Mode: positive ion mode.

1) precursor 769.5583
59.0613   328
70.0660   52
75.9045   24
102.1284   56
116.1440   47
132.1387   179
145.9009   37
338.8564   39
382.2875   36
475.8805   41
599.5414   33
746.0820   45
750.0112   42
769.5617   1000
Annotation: By mass alone: 132.1387 C7H18NO+, 116.1440 C7H18N+, 102.1284 C6H16N+, 70.0660 C4H8N+, 59.0613 C2H7N2+. Possible markers: 70.0660 (proline immonium). Elutes at 2.7 min.

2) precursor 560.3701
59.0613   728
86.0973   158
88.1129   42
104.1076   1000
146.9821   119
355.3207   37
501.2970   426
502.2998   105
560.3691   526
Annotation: Tentatively the lipid LPC 19:0 (C27H56NO7P, [M+Na]+). A better scan would help confirm this. (p = 0.66). Elutes at 2.7 min.
Peak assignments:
- m/z 86.0973 C5H12N+
- m/z 88.1129 C5H14N+
- m/z 104.1076 C5H14NO+
- m/z 146.9821 C2H5NaO4P+
- m/z 501.2970 C24H47NaO7P+ (C3H9N lost)
- m/z 560.3691 precursor

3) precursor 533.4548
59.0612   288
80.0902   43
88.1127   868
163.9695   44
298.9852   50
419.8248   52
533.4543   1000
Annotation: By mass alone: 88.1127 C5H14N+, 59.0612 C2H7N2+. Elutes at 3.0 min.

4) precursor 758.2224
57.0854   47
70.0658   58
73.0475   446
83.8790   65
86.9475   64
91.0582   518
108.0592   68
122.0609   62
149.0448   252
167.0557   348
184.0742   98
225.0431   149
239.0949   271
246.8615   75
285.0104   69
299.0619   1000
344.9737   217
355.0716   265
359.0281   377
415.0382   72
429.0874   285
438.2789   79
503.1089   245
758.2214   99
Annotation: Likely siloxane background ion. (p = 0.95). Elutes at 3.0 min.

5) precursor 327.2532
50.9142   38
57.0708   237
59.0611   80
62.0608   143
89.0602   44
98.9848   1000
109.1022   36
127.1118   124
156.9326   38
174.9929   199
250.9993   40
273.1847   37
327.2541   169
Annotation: Tentative composition C19H35O4+. Possibly formed in the source. Much of the strong signal is not assigned to this ion. Elutes at 3.0 min.

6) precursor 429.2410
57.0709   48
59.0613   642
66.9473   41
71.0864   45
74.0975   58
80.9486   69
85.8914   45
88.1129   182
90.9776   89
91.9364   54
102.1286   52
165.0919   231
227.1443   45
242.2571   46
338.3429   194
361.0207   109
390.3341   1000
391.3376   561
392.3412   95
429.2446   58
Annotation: By mass alone: 102.1286 C6H16N+, 88.1129 C5H14N+, 74.0975 C4H12N+, 59.0613 C2H7N2+. Elutes at 3.3 min.

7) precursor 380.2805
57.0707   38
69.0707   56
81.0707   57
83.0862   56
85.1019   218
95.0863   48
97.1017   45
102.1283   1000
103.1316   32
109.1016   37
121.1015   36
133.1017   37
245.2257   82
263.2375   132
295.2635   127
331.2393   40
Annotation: Formula candidates: C22H38NO4+ (score 0.72, explains 85%). Under C22H38NO4+: main product ions: 295.2635 C19H35O2+, 263.2375 C18H31O+, 102.1283 C6H16N+, 97.1017 C7H13+, 95.0863 C7H11+, 85.1019 C6H13+, 83.0862 C6H11+, 81.0707 C6H9+, 69.0707 C5H9+. Elutes at 3.4 min.

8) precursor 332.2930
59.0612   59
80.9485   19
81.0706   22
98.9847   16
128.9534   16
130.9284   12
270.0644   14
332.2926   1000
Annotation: Composition C20H39NNaO+; not identified further. This ion alone may not settle the call. Elutes at 3.4 min.

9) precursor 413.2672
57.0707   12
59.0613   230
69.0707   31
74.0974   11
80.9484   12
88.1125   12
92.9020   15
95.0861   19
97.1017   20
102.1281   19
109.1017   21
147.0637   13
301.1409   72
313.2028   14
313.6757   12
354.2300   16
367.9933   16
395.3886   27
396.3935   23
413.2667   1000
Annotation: Composition C24H38NaO4+; not identified further. A better scan would help confirm this. Elutes at 3.4 min.

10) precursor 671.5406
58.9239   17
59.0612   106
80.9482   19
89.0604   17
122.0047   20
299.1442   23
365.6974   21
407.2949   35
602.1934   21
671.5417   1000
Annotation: By mass alone: 89.0604 C4H9O2+, 59.0612 C2H7N2+. Possible markers: 89.0604 (polyethylene glycol unit). Elutes at 3.6 min.

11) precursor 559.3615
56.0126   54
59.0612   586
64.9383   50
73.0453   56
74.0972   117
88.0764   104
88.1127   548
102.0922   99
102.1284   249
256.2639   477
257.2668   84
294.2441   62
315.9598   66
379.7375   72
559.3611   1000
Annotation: By mass alone: 102.1284 C6H16N+, 102.0922 C5H12NO+, 88.1127 C5H14N+, 88.0764 C4H10NO+, 74.0972 C4H12N+, 59.0612 C2H7N2+. Elutes at 3.6 min.

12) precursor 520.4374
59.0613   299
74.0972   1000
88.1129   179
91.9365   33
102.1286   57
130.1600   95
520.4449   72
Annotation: By mass alone: 130.1600 C8H20N+, 102.1286 C6H16N+, 88.1129 C5H14N+, 74.0972 C4H12N+, 59.0613 C2H7N2+. Formula candidates: C32H58NO4+ (score 0.41, explains 65%). Elutes at 3.7 min.

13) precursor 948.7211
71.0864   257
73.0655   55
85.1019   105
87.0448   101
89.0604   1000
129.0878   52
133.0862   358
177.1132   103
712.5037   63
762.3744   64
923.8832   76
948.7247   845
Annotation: Ion C48H102NO16+, likely [M+NH4]+ of C48H98O16; structure open. (p = 0.79). Elutes at 3.7 min.
Structure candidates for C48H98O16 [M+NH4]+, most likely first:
- CCCCCCCCCCCCCCCCCCOCCOCCOCCOCCOCCOCCOCCOCCOCCOCCOCCOCCOCCOCCOCCO, p=48%
- none of these, p=52%
Peak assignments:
- m/z 71.0864 C5H11+
- m/z 73.0655 C4H9O+
- m/z 85.1019 C6H13+
- m/z 87.0448 C4H7O2+
- m/z 89.0604 C4H9O2+
- m/z 133.0862 C6H13O3+
- m/z 177.1132 C8H17O4+
- m/z 948.7247 precursor

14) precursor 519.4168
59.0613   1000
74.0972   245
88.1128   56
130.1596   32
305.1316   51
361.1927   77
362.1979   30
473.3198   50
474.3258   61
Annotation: By mass alone: 88.1128 C5H14N+, 74.0972 C4H12N+, 59.0613 C2H7N2+. Formula candidates: C31H55N2O4+ (score 0.22, explains 58%). Elutes at 3.9 min.

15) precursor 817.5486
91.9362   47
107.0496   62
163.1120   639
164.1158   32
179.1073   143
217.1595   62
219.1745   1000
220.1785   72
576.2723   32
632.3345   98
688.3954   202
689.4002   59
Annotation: Tentative composition C48H73N4O7+. (p = 0.67). Elutes at 4.1 min.
Structure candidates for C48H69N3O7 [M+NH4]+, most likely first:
- CC(C)(C)c1cc(Cn2c(=O)n(Cc3cc(C(C)(C)C)c(O)c(C(C)(C)C)c3)c(=O)n(Cc3cc(C(C)(C)C)c(O)c(C(C)(C)CO)c3)c2=O)cc(C(C)(C)C)c1O (in silico), p=7%
- CC(C)(C)c1cc(Cn2c(=O)n(Cc3cc(C(C)(C)C)c(O)c(C(C)(C)C)c3)c(=O)n(Cc3cc(C(C)(C)C)c(O)c(C(C)(C)C)c3O)c2=O)cc(C(C)(C)C)c1O (in silico), p=5%
- CC(C)(C)c1cc(Cn2c(=O)n(Cc3cc(C(C)(C)C)c(O)c(C(C)(C)C)c3)c(=O)n(C(O)c3cc(C(C)(C)C)c(O)c(C(C)(C)C)c3)c2=O)cc(C(C)(C)C)c1O (in silico), p=4%
- none of these, p=84%
Peak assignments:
- m/z 107.0496 C7H7O+
- m/z 163.1120 C11H15O+
- m/z 179.1073 C11H15O2+
- m/z 217.1595 C15H21O+
- m/z 219.1745 C15H23O+
- m/z 632.3345 C36H46N3O7+

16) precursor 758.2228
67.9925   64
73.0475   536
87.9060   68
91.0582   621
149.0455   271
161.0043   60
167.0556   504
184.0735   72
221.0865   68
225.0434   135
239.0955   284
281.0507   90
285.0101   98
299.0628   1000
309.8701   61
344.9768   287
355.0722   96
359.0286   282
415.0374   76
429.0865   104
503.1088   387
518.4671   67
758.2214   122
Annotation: Likely siloxane background ion. (p = 0.95). Elutes at 4.2 min.

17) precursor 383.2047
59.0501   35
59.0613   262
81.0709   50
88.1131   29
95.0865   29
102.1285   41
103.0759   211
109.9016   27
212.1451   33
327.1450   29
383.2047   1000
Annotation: Tentative composition C18H32NaO7+. Elutes at 4.2 min.

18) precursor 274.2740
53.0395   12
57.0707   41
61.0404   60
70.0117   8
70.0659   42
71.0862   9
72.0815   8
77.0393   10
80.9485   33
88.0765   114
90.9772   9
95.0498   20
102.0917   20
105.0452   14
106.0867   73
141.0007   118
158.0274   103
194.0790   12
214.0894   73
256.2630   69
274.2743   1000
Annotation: Composition C16H36NO2+; not identified further. Elutes at 4.4 min.

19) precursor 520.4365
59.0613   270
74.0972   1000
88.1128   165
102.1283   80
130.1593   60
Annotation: By mass alone: 130.1593 C8H20N+, 102.1283 C6H16N+, 88.1128 C5H14N+, 74.0972 C4H12N+, 59.0613 C2H7N2+. Elutes at 4.4 min.

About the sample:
Species: Homo sapiens
Preparation in this study: Plasma lipids extracted with chloroform/methanol (2:1); Ultimate 3000 LC with X-select CSH C18 column, Q-Exactive in data-dependent mode, ESI+ and ESI-; pooled plasma QC.
Study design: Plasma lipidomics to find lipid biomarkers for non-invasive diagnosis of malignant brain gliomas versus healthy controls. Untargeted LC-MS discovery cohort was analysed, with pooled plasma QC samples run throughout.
Material: plasma
Extract: chloroform/methanol (2:1)
Data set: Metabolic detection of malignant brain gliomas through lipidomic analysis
